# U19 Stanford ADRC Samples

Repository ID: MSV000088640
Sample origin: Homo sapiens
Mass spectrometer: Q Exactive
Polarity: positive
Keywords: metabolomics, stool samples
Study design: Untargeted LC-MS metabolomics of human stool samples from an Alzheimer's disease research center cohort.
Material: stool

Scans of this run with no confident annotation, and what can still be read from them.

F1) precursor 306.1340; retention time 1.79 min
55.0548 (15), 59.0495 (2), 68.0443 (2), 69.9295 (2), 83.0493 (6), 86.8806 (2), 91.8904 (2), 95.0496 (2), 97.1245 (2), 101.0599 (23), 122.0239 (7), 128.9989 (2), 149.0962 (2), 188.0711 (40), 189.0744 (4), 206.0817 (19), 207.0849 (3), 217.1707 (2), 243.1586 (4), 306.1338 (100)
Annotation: Tentative composition C16H20NO5+.
Peak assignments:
- 55.0548 C4H7+
- 59.0495 C3H7O+
- 83.0493 C5H7O+
- 95.0496 C6H7O+
- 101.0599 C5H9O2+
- 122.0239 C6H4NO2+
- 149.0962 C10H13O+
- 188.0711 C11H10NO2+
- 206.0817 C11H12NO3+
- 306.1338 precursor

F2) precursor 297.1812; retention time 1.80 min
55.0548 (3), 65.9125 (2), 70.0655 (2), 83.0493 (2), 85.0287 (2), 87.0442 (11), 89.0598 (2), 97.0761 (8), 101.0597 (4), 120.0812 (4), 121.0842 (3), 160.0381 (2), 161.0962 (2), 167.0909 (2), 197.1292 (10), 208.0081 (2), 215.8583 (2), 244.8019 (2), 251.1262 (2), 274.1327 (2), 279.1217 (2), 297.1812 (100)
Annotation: C15H25N2O4+; most likely C15H24N2O4 as [M+H]+. No structure assigned.
Peak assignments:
- 55.0548 C4H7+
- 70.0655 C4H8N+
- 83.0493 C5H7O+
- 85.0287 C4H5O2+
- 87.0442 C4H7O2+
- 97.0761 C5H9N2+
- 101.0597 C5H9O2+
- 120.0812 C8H10N+
- 161.0962 C11H13O+
- 197.1292 C10H17N2O2+
- 297.1812 precursor

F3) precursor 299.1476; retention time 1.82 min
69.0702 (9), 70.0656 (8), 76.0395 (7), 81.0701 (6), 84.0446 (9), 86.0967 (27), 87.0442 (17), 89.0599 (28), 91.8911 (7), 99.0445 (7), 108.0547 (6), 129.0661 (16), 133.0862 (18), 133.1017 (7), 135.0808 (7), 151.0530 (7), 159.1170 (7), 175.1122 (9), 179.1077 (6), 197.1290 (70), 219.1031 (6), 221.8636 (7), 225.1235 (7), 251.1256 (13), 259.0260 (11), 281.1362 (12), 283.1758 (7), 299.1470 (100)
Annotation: Tentative formulas, best first: C11H19N6O4+, score 0.42. Losses from the precursor: H2O to 281.1362. Low-mass fragments fit 159.1170 C12H15+, 135.0808 C9H11O+, 133.1017 C10H13+, 133.0862 C6H13O3+, 129.0661 C5H9N2O2+, 99.0445 C5H7O2+, 89.0599 C4H9O2+, 87.0442 C4H7O2+, 86.0967 C5H12N+, 84.0446 C4H6NO+, 81.0701 C6H9+, 76.0395 C2H6NO2+, 70.0656 C4H8N+, 69.0702 C5H9+. Often a marker: 133.0862 (polyethylene glycol unit), 89.0599 (polyethylene glycol unit), 86.0967 (leucine or isoleucine immonium); isomers are possible.

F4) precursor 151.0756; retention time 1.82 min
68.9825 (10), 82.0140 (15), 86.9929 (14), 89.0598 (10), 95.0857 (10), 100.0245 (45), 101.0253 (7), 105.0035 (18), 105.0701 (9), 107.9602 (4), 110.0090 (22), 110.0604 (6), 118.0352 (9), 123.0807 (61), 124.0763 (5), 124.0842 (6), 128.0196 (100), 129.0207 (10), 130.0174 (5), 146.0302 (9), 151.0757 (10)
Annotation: Tentative composition C9H11O2+. This scan alone may not settle the call. Much of the strong signal is not assigned to this ion.

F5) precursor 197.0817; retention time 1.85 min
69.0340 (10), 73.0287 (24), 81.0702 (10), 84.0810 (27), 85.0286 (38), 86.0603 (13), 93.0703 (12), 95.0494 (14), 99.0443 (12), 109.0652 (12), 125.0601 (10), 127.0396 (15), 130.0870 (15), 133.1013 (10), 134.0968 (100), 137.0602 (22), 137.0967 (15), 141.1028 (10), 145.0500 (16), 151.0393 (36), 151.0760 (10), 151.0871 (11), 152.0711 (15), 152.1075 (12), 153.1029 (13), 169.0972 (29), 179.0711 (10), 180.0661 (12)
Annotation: Losses from the precursor: C2H6O to 151.0393, C2H4O2 to 137.0602. Low-mass fragments fit 152.0711 C8H10NO2+, 151.0871 C8H11N2O+, 151.0760 C9H11O2+, 145.0500 C6H9O4+, 137.0967 C9H13O+, 137.0602 C8H9O2+, 134.0968 C9H12N+, 127.0396 C6H7O3+, 125.0601 C7H9O2+, 109.0652 C7H9O+, 99.0443 C5H7O2+, 95.0494 C6H7O+, 93.0703 C7H9+, 86.0603 C4H8NO+, 85.0286 C4H5O2+, 81.0702 C6H9+, 73.0287 C3H5O2+, 69.0340 C4H5O+.

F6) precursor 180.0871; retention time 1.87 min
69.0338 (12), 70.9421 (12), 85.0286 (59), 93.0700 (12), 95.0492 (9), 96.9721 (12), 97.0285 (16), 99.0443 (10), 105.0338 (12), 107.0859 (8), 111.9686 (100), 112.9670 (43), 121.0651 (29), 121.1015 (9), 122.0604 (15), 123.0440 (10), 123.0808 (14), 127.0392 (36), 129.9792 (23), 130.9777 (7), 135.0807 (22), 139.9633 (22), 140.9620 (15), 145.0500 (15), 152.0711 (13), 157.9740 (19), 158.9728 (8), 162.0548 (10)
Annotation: C6H14NO5+; most likely C6H10O5 as [M+NH4]+. No structure assigned. Much of the strong signal is not assigned to this ion.

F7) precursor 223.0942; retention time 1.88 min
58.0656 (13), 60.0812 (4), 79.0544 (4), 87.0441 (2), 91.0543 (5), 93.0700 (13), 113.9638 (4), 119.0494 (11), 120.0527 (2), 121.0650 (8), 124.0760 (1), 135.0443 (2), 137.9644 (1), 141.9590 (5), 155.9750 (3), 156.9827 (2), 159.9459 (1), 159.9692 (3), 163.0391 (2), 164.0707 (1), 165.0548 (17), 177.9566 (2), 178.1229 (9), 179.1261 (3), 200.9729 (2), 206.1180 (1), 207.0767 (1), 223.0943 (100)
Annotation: C10H16NaO4+; most likely C10H16O4 as [M+Na]+. No structure assigned.

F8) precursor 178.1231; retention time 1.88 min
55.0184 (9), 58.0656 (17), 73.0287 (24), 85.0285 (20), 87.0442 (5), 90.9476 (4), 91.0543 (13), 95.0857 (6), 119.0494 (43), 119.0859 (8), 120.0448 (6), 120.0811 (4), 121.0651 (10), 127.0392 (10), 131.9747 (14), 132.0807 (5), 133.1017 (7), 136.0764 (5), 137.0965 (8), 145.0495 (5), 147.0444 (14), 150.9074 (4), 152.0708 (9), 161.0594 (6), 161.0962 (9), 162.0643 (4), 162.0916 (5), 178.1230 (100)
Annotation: Losses from the precursor: NH3 to 161.0962, CH3NO to 133.1017, C2H6O to 132.0807, C3H9N to 119.0494. Low-mass fragments fit 137.0965 C9H13O+, 136.0764 C8H10NO+, 133.1017 C10H13+, 132.0807 C9H10N+, 121.0651 C8H9O+, 120.0811 C8H10N+, 119.0859 C9H11+, 95.0857 C7H11+, 91.0543 C7H7+, 58.0656 C3H8N+, 55.0184 C3H3O+. Often a marker: 91.0543 (benzyl or tropylium); isomers are possible.
